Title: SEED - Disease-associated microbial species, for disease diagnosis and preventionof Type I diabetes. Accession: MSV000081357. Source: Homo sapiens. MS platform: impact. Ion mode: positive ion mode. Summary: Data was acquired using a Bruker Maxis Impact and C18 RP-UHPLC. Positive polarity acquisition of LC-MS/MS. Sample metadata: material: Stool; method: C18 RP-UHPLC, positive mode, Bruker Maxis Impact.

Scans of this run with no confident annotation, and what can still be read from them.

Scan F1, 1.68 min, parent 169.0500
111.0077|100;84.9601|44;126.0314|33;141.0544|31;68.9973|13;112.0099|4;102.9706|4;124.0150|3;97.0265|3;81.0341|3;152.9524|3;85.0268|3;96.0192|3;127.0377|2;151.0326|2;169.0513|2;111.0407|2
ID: [M+H]+ of C8H8O4; best candidate, uncertain: 2,6-Dimethoxyquinone, COC1=CC(=O)C=C(OC)C1=O. Class: Organooxygen compounds.
Annotated peaks: 169.0513 C8H9O4+ precursor | 141.0544 C7H9O3+ loss of CO | 111.0077 C5H3O3+ loss of C3H6O | 68.9973 C3HO2+ loss of C5H8O2
Ranked candidates for C8H8O4 [M+H]+: 2,6-Dimethoxyquinone, COC1=CC(=O)C=C(OC)C1=O: 60% | 2,5-Dimethoxy-1,4-benzoquinone, COC1=CC(=O)C(OC)=CC1=O: 14% | 4,5-dimethoxycyclohexa-3,5-diene-1,2-dione, COC1=CC(=O)C(=O)C=C1OC: 5% | 3,5-dimethoxycyclohexa-3,5-diene-1,2-dione, COC1=CC(=O)C(=O)C(OC)=C1: 4% | not listed: 17%

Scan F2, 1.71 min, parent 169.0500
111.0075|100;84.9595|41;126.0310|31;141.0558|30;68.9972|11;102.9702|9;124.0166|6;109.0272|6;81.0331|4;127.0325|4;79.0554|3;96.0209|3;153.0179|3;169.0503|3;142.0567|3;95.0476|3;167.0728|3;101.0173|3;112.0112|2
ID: [M+H]+ of C8H8O4; best candidate, uncertain: 2,6-Dimethoxyquinone, COC1=CC(=O)C=C(OC)C1=O. Class: Organooxygen compounds.
Annotated peaks: 169.0503 C8H9O4+ precursor | 141.0558 C7H9O3+ loss of CO | 111.0075 C5H3O3+ loss of C3H6O | 109.0272 C6H5O2+ loss of C2H4O2 | 81.0331 C5H5O+ loss of C3H4O3 | 68.9972 C3HO2+ loss of C5H8O2
Ranked candidates for C8H8O4 [M+H]+: 2,6-Dimethoxyquinone, COC1=CC(=O)C=C(OC)C1=O: 59% | 2,5-Dimethoxy-1,4-benzoquinone, COC1=CC(=O)C(OC)=CC1=O: 14% | 4,5-dimethoxycyclohexa-3,5-diene-1,2-dione, COC1=CC(=O)C(=O)C=C1OC: 5% | 3,5-dimethoxycyclohexa-3,5-diene-1,2-dione, COC1=CC(=O)C(=O)C(OC)=C1: 4% | not listed: 18%

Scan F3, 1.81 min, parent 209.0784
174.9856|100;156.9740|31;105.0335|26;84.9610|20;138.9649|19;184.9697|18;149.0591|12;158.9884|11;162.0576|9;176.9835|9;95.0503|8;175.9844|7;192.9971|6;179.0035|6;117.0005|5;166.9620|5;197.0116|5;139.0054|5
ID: Ion formula probably C11H13O4+. This scan alone may not settle the call. Much of the strong signal is not assigned to this ion.

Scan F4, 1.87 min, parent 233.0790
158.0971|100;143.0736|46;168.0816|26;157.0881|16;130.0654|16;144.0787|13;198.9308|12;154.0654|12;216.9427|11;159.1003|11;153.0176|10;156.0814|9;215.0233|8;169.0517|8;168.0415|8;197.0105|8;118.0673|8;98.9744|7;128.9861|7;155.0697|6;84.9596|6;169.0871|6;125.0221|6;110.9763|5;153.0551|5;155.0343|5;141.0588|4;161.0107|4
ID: Ion formula probably C11H14NaO4+. This ion alone may not settle the call. Much of the strong signal is not assigned to this ion.

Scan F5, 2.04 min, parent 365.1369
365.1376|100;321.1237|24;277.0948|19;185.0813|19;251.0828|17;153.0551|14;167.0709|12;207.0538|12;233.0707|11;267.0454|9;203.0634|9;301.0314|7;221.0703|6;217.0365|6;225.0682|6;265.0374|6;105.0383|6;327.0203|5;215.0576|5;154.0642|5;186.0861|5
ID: Composition C20H22NaO5+; not identified further. This ion alone may not settle the call.

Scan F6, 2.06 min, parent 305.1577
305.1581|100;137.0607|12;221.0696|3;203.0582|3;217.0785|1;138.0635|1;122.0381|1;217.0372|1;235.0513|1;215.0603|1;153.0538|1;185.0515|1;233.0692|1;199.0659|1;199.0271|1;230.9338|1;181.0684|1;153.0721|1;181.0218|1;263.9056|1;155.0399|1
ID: Likely Hexaethylene glycol, OCCOCCOCCOCCOCCOCCO (C12H26O7, [M+Na]+). This ion alone may not settle the call.
Annotated peaks: 305.1581 C12H26NaO7+ precursor | 137.0607 C8H9O2+ loss of C4H17NaO5

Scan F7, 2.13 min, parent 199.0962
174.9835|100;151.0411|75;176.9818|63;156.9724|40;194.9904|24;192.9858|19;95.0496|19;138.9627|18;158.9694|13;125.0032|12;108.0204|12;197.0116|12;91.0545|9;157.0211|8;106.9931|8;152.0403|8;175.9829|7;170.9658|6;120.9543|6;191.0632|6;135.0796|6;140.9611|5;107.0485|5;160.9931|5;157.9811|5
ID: Ion formula probably C10H15O4+. This spectrum alone may not be enough to confirm it. Much of the strong signal is not assigned to this ion.

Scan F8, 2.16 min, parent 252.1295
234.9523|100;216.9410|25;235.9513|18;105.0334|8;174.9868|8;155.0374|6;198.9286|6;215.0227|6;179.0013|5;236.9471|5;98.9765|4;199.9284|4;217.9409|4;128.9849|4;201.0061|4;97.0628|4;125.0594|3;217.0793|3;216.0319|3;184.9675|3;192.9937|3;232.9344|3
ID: Reads as inorganic or metal-containing ion.

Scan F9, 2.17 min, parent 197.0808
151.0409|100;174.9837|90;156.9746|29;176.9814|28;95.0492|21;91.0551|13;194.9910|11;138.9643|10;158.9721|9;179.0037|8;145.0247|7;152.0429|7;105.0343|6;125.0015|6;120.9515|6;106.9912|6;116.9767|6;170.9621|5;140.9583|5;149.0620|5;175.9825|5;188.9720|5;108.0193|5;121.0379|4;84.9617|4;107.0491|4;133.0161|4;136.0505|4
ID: Ion formula probably C10H13O4+. Much of the strong signal is not assigned to this ion.

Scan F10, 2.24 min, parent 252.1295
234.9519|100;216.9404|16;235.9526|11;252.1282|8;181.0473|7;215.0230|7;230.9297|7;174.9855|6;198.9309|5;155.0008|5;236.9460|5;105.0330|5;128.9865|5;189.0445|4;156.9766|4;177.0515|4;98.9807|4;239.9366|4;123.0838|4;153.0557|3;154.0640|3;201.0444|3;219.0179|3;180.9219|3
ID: Reads as inorganic or metal-containing ion.

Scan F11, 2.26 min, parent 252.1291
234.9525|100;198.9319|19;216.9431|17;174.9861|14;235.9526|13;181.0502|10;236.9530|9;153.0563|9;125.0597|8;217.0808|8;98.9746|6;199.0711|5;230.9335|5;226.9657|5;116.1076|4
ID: Reads as inorganic or metal-containing ion.

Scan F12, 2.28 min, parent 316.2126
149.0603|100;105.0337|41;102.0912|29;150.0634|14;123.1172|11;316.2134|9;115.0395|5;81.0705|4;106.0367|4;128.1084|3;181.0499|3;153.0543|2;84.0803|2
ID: Ion formula probably C16H30NO5+. This scan alone may not settle the call.
Annotated peaks: 316.2134 C16H30NO5+ precursor | 149.0603 C9H9O2+ loss of C7H21NO3 | 123.1172 C9H15+ loss of C7H15NO5 | 115.0395 C5H7O3+ | 105.0337 C7H5O+ | 102.0912 C5H12NO+

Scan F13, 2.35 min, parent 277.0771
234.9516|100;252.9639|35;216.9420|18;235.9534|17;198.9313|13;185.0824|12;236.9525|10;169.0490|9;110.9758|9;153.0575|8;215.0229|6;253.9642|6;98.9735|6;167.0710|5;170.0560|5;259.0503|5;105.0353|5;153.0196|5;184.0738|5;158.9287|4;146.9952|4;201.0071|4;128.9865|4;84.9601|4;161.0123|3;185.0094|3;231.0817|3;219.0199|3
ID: Ion formula probably C12H13N4O2S+. This scan alone may not settle the call. Much of the strong signal is not assigned to this ion.

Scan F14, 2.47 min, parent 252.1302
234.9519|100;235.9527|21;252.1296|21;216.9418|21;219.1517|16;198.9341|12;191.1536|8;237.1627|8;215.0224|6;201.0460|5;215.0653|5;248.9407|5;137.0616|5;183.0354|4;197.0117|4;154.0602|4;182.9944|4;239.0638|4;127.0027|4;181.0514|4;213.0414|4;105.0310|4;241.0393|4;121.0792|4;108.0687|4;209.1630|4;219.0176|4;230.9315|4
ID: Ion formula probably C12H20NaO4+. The selected precursor is its M+1 isotope peak.

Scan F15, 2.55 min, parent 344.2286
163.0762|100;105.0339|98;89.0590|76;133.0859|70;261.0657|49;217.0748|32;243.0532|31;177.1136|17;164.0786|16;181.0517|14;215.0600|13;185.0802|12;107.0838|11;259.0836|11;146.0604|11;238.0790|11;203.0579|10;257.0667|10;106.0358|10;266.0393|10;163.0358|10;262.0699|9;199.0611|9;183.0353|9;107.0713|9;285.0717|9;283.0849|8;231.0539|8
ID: Likely heptaethylene glycol, OCCOCCOCCOCCOCCOCCOCCO (C14H30O8, [M+NH4]+).
Annotated peaks: 185.0802 C9H13O4+ loss of C5H21NO4 | 177.1136 C8H17O4+ (*CCOCCOCCOCCO) | 163.0762 C10H11O2+ loss of C4H23NO6 | 133.0859 C6H13O3+ (*CCOCCOCCO) | 107.0838 C8H11+ | 107.0713 C4H11O3+ (*OCCOCCO) | 105.0339 C7H5O+ | 89.0590 C4H9O2+ (*CCOCCO)
Ranked candidates for C14H30O8 [M+NH4]+: heptaethylene glycol, OCCOCCOCCOCCOCCOCCOCCO: 72% | not listed: 28%

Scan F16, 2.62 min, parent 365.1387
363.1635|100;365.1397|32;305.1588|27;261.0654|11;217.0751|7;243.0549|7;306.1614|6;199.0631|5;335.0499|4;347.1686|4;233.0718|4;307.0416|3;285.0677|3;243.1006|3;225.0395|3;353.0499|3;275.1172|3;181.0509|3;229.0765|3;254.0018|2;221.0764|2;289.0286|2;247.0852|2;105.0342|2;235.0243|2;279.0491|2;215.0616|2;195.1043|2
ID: Ion formula probably C20H22NaO5+. This ion alone may not settle the call. Much of the strong signal is not assigned to this ion.

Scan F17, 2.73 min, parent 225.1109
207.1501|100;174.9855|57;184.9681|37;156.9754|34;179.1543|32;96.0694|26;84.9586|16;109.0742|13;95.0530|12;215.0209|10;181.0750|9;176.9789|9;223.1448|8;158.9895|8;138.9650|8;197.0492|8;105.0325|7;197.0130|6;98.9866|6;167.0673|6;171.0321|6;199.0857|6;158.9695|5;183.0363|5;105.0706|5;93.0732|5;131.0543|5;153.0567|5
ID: Ion formula probably C10H18NaO4+. This scan alone may not settle the call. Much of the strong signal is not assigned to this ion.

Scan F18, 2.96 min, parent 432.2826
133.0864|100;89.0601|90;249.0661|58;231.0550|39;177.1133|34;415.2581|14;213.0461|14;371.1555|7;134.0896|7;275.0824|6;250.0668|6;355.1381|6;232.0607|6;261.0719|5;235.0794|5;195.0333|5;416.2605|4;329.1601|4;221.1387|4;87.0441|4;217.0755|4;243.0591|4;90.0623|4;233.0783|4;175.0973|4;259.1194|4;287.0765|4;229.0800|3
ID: Likely Nonaethylene glycol, OCCOCCOCCOCCOCCOCCOCCOCCOCCO (C18H38O10, [M+NH4]+). Class: Organooxygen compounds.
Annotated peaks: 415.2581 C18H39O10+ loss of NH3 | 235.0794 C9H15O7+ loss of C9H27NO3 | 221.1387 C10H21O5+ (*CCOCCOCCOCCOCCO) | 177.1133 C8H17O4+ (*CCOCCOCCOCCO) | 133.0864 C6H13O3+ (*CCOCCOCCO) | 89.0601 C4H9O2+ (*CCOCCO) | 87.0441 C4H7O2+
Ranked candidates for C18H38O10 [M+NH4]+: Nonaethylene glycol, OCCOCCOCCOCCOCCOCCOCCOCCOCCO: 86% | not listed: 14%

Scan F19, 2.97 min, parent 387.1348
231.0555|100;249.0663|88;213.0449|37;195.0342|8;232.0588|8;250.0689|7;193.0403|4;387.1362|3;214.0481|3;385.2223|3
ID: Tentative formulas, best first: C20H20FN2O5+ (score 0.09, explains 94%). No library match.
